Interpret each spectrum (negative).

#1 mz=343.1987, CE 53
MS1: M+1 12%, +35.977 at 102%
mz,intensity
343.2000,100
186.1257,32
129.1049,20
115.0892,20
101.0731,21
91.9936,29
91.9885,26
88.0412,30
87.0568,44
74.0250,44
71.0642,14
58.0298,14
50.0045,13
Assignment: C15H27N4O5-; most likely C15H28N4O5 as [M-H]-. No structure assigned. Estimated probability 0.86. Elutes at 9.7 min.
Structure candidates for C15H28N4O5 [M-H]-, most likely first: CC(C)CC(N)C(=O)NC(C)C(=O)NC(C)C(=O)NC(C)C(=O)O, p=17%; other, p=83%
Fragment ions: 50.0045 C3N-; 58.0298 C2H4NO-; 74.0250 C2H4NO2-; 87.0568 C3H7N2O-; 88.0412 C3H6NO2-; 101.0731 C4H9N2O-; 186.1257 C8H16N3O2-; 343.2000 C15H27N4O5- precursor

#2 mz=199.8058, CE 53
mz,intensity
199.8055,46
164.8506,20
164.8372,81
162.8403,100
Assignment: Reads as inorganic or metal-containing ion. Estimated probability 0.80. Elutes at 9.7 min.

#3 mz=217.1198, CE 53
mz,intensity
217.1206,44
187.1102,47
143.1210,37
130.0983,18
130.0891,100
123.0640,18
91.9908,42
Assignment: Ion formula probably C9H17N2O4-. A better scan would help confirm this. Much of the strong signal is not assigned to this ion. The spectrum may be mixed. Elutes at 9.7 min.

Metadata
Instrument: Thermo Q Exactive Orbitrap
Run type: pooled QC
Sample: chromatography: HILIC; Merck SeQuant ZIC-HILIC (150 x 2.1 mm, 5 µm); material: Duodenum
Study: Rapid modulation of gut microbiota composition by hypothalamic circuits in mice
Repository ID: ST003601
